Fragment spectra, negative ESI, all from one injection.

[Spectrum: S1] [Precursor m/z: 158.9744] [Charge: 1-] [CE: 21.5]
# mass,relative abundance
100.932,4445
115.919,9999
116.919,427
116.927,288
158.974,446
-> Reads as inorganic or metal-containing ion. RT = 10.6 min

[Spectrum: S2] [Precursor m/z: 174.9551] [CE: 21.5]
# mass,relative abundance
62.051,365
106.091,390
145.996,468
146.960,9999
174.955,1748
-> Reads as inorganic or metal-containing ion. RT = 10.6 min

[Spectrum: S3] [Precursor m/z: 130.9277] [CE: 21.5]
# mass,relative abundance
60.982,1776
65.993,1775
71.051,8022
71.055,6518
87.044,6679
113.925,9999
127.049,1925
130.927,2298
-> Reads as inorganic or metal-containing ion. This scan alone may not settle the call. The spectrum may be mixed. RT = 10.6 min

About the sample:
Source: Solanum lycopersicum
Acquired on: Thermo Q Exactive Plus Orbitrap
Preparation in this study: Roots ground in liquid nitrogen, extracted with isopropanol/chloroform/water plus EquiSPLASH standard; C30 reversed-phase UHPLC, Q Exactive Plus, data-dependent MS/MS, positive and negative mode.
This injection: treatment: control (no waterlogging); method: C30 reversed phase, negative mode; strain: Moneymaker; extract: isopropanol/chloroform/methanol lipid extraction; material: roots
Project: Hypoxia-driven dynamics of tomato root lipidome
